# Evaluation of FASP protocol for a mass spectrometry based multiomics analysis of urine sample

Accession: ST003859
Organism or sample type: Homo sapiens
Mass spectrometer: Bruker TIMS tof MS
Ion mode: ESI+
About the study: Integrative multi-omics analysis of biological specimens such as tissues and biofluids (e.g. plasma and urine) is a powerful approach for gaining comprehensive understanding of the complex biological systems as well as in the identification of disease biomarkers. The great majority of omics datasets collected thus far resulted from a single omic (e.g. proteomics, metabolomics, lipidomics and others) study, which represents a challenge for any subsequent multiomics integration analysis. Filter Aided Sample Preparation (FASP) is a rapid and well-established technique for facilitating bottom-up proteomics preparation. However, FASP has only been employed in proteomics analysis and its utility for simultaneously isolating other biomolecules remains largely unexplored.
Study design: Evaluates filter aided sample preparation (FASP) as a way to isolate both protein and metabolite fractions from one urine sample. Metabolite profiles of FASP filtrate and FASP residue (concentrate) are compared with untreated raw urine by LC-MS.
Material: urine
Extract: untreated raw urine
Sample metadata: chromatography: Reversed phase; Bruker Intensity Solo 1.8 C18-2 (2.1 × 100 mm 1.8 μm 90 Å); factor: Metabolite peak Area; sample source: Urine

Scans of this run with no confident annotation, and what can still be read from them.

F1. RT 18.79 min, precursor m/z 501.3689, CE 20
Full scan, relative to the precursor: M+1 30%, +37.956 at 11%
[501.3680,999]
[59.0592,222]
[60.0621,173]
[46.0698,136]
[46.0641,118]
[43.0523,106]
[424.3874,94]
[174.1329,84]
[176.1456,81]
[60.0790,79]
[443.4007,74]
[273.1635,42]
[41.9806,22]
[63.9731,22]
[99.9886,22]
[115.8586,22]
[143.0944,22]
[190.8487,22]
Low-mass fragments fit 60.0790 C3H10N+, 59.0592 C2H7N2+, 46.0641 C2H8N+, 43.0523 C3H7+. No formula scored well. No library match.

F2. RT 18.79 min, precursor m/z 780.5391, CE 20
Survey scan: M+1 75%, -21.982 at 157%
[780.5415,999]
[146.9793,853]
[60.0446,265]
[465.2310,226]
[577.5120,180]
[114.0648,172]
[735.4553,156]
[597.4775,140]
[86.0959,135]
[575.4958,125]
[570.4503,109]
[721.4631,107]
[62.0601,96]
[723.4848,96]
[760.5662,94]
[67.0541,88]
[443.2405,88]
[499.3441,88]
Best ion formula, uncertain: C44H79NO8P+. This scan alone may not settle the call.

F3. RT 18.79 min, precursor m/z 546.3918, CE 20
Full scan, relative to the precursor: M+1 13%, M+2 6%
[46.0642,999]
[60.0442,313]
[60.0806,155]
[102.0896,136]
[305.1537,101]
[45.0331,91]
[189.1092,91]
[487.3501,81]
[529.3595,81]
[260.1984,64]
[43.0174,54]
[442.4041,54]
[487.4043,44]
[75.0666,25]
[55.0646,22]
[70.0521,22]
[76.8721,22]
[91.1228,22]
Low-mass fragments fit 60.0806 C3H10N+, 60.0442 C2H6NO+, 46.0642 C2H8N+, 45.0331 C2H5O+, 43.0174 C2H3O+. Tentative formulas, best first: C36H52NO3+, score 0.44. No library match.

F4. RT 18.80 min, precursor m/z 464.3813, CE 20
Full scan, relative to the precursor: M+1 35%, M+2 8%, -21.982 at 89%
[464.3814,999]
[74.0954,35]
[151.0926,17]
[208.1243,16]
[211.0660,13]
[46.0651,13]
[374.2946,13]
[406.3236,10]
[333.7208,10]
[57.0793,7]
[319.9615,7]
Low-mass fragments fit 74.0954 C4H12N+, 46.0651 C2H8N+. No formula scored well. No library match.

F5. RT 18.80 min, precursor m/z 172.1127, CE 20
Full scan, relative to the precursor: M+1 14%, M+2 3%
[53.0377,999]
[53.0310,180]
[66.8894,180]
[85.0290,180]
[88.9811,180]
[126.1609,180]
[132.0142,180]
Tentative formulas, best first: C12H14N+, score 0.22. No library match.

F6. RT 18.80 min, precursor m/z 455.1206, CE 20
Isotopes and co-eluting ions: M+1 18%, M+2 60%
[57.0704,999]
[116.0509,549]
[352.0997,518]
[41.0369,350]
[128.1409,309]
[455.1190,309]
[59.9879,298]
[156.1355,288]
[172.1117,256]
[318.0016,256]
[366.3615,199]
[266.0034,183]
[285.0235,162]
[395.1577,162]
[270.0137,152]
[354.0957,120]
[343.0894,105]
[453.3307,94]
Low-mass fragments fit 128.1409 C8H18N+, 57.0704 C4H9+, 41.0369 C3H5+. Tentative formulas, best first: C18H23N4O8S+, score 0.14. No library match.

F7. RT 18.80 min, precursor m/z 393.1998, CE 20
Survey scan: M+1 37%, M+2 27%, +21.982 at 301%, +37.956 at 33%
[57.0691,999] C4H9+
[46.0642,605] C2H8N+
[172.1123,480] C12H14N+
[41.0379,398] C3H5+
[116.0516,185] C5H10NS+
[45.0340,107] C2H5O+
[53.0020,105] C3HO+
[44.0493,101] C2H6N+
[46.9944,82] CH3S+
[59.9901,78] CH2NS+
[40.9606,74]
[173.1174,72]
[206.0785,72]
[58.0715,66]
[117.0480,55] C4H9N2S+
[204.0976,33]
Best ion formula, uncertain: C18H37N2OS3+. Confidence 0.53.

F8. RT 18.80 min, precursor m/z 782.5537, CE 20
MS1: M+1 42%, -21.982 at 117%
[782.5576,999] C42H82NNaO8P+ precursor
[146.9793,684]
[184.0697,326]
[780.5409,324]
[60.0433,220] C2H6NO+
[597.4738,141]
[598.4758,132]
[102.0908,97] C5H12NO+
[86.0961,90] C5H12N+
[721.4728,86]
[579.5156,82]
[599.4991,79]
[369.3438,73]
[466.2309,70]
[431.1501,68]
[467.2529,68] C23H41NaO6P+
[575.4922,60]
[576.4913,60]
Best ion formula, uncertain: C42H82NNaO8P+. This ion alone may not settle the call. Confidence 0.53.

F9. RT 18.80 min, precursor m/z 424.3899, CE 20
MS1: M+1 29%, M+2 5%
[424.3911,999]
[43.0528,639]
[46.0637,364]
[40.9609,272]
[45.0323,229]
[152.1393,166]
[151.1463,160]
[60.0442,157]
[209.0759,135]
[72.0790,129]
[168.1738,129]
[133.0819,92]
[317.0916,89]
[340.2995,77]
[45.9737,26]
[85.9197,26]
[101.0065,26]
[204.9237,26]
Low-mass fragments fit 168.1738 C11H22N+, 72.0790 C4H10N+, 60.0442 C2H6NO+, 46.0637 C2H8N+, 45.0323 C2H5O+, 43.0528 C3H7+. No formula scored well. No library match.

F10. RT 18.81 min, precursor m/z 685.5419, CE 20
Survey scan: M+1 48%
[685.5416,999] C45H74NaO3+ precursor
[317.2037,635] C18H30NaO3+
[318.2077,82]
[319.2180,43]
[145.0945,25]
[126.1323,19]
[683.4526,18]
[275.1203,18]
[600.4162,16]
[355.2774,15]
[683.3619,14]
[683.5750,14]
[184.0706,13]
[557.3204,13]
Ion C45H74NaO3+, likely [M+Na]+ of C45H74O3; structure open. Confidence 0.80.

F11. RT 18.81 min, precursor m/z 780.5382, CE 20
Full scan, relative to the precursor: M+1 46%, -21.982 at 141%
[146.9788,999]
[780.5401,920] C42H80NNaO8P+ precursor
[597.4806,453]
[60.0429,285] C2H6NO+
[721.4689,271] C39H71NaO8P+
[577.5073,215]
[575.5002,206]
[135.1129,152]
[184.0706,149]
[55.0540,136] C4H7+
[599.4819,133]
[114.0651,125]
[598.4810,125]
[191.1446,109]
[466.2411,103]
[443.2443,100]
[57.0377,95]
[421.3186,95]
Best ion formula, uncertain: C42H80NNaO8P+. This ion alone may not settle the call. Confidence 0.80.

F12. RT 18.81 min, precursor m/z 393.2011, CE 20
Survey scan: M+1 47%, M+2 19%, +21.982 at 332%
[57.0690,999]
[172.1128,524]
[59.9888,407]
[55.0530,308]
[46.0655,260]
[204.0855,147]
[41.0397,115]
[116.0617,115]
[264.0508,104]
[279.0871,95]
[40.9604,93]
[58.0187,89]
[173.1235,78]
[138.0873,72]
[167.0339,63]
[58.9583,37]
Low-mass fragments fit 57.0690 C4H9+, 55.0530 C4H7+, 46.0655 C2H8N+, 41.0397 C3H5+. No formula scored well. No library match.

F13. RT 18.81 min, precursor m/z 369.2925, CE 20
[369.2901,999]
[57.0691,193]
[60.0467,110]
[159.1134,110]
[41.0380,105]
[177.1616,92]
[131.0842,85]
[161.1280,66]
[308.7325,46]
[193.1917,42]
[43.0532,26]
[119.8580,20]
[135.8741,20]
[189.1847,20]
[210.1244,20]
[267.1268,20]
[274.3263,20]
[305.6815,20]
Low-mass fragments fit 57.0691 C4H9+, 43.0532 C3H7+, 41.0380 C3H5+. No formula scored well. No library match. The spectrum may be mixed.

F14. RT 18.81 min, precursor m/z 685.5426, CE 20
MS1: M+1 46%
[685.5414,999] C45H74NaO3+ precursor
[317.2035,784] C18H30NaO3+
[318.2061,237]
[262.2582,46]
[319.2152,44]
[641.4950,29]
[55.0532,28]
[206.1970,26]
[123.1162,25]
[187.1450,25]
[191.1095,23]
[202.1638,21]
[683.5720,19]
[133.0980,19]
[667.3222,18]
[201.1593,16]
Ion C45H74NaO3+, likely [M+Na]+ of C45H74O3; structure open. Confidence 0.80.

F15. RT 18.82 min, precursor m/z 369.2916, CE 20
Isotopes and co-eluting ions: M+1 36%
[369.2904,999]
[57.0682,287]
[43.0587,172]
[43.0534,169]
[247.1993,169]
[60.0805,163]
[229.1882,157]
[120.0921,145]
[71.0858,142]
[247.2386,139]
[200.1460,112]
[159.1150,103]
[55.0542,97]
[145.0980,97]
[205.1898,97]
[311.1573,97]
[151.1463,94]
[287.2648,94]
Low-mass fragments fit 71.0858 C5H11+, 60.0805 C3H10N+, 57.0682 C4H9+, 55.0542 C4H7+, 43.0534 C3H7+. No formula scored well. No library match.

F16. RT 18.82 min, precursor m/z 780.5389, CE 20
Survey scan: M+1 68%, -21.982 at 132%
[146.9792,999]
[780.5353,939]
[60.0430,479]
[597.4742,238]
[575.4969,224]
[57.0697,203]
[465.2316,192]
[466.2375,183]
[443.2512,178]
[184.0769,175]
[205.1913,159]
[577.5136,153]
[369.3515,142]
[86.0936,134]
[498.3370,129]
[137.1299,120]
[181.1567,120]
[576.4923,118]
Low-mass fragments fit 60.0430 C2H6NO+, 57.0697 C4H9+. No formula scored well. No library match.

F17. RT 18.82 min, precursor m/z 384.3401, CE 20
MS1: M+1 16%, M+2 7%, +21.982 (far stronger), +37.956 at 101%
[338.3376,999] C22H44NO+
[55.0538,497] C4H7+
[43.0527,485] C3H7+
[53.0022,285] C3HO+
[303.2993,251]
[321.3118,251] C22H41O+
[121.0970,213]
[149.1352,208]
[166.1583,200] C11H20N+
[322.3089,200] C21H40NO+
[43.0157,183] C2H3O+
[57.0697,162] C4H9+
[69.0689,136] C5H9+
[219.2088,115]
[277.0634,111]
[184.1695,72] C11H22NO+
[236.2408,72]
[123.1122,42]
Best ion formula, uncertain: C23H46NO3+. This scan alone may not settle the call. Confidence 0.88.

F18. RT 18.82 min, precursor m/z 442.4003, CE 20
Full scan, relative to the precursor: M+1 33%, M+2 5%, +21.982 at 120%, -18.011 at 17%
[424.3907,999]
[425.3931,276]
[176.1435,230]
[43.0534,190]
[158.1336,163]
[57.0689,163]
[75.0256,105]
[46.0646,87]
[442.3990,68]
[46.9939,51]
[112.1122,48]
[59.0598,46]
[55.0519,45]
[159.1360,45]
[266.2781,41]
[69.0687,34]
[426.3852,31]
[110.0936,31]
Precursor loses H2O to 424.3907. Tentative formulas, best first: C30H52NO+, score 0.89. If right, neutral C30H51NO, [M+H]+. Assuming C30H52NO+: fragment formulas: 424.3907 C30H50N+, 176.1435 C12H18N+, 112.1122 C7H14N+, 57.0689 C4H9+, 46.0646 C2H8N+, 43.0534 C3H7+. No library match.

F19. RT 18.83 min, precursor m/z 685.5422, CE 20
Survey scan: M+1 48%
[685.5419,999] C45H74NaO3+ precursor
[317.2038,658] C18H30NaO3+
[318.2077,125]
[147.1132,48]
[161.1316,25]
[315.1516,25]
[179.1795,24]
[370.3439,21]
[207.2074,20]
[319.2222,19]
[301.2128,17]
[148.1185,16]
[60.0441,15]
[683.4232,15]
[322.1597,14]
[265.3315,13]
Ion C45H74NaO3+, likely [M+Na]+ of C45H74O3; structure open. Confidence 0.79.

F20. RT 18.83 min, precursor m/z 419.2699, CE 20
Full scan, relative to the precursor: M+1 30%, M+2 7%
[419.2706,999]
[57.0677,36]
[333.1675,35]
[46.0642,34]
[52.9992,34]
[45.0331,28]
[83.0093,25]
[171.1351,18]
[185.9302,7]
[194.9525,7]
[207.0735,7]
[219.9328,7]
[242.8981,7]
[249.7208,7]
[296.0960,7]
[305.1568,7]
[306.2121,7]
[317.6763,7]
Low-mass fragments fit 57.0677 C4H9+, 46.0642 C2H8N+, 45.0331 C2H5O+. No formula scored well. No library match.

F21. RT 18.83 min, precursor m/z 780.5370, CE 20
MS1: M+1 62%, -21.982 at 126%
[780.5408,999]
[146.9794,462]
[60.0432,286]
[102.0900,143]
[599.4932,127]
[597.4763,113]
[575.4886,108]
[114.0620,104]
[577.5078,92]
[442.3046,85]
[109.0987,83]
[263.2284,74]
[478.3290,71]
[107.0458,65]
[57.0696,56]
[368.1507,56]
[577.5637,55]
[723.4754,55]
Low-mass fragments fit 60.0432 C2H6NO+, 57.0696 C4H9+. No formula scored well. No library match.

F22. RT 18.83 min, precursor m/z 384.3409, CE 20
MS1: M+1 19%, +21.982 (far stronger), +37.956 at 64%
[338.3384,999] C22H44NO+
[321.3102,442] C22H41O+
[303.2988,344]
[322.3176,273]
[55.0532,257] C4H7+
[57.0684,240] C4H9+
[165.1590,224]
[237.2509,224]
[268.2551,207]
[255.1371,109]
[97.0999,76] C7H13+
[42.9887,49]
[51.9379,49]
[63.0337,49]
[64.8991,49]
[121.1140,49]
[134.1574,49]
[142.8801,49]
Best ion formula, uncertain: C23H46NO3+. This scan alone may not settle the call. Confidence 0.88.

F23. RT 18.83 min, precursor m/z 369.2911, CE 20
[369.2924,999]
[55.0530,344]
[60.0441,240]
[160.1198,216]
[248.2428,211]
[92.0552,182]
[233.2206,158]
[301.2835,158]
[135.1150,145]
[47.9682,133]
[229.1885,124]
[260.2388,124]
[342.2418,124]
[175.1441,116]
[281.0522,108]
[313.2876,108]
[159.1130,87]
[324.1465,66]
Low-mass fragments fit 60.0441 C2H6NO+, 55.0530 C4H7+. No formula scored well. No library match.

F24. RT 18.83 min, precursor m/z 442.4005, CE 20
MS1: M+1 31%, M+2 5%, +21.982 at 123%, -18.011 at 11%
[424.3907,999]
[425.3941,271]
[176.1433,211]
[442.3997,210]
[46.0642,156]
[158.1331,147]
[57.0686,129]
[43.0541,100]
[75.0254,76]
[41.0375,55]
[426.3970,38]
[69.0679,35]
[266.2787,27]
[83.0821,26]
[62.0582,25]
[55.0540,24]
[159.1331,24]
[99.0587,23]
Precursor loses H2O to 424.3907. Tentative formulas, best first: C30H52NO+, score 0.88. If right, neutral C30H51NO, [M+H]+. Assuming C30H52NO+: main product ions: 424.3907 C30H50N+, 176.1433 C12H18N+, 57.0686 C4H9+, 46.0642 C2H8N+, 43.0541 C3H7+, 41.0375 C3H5+. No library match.

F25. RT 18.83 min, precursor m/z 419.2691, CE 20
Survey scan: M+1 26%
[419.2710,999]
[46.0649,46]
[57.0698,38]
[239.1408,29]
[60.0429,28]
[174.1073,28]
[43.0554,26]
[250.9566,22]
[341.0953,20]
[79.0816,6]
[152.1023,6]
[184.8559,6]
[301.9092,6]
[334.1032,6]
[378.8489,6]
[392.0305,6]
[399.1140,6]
Low-mass fragments fit 60.0429 C2H6NO+, 57.0698 C4H9+, 46.0649 C2H8N+, 43.0554 C3H7+. No formula scored well. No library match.
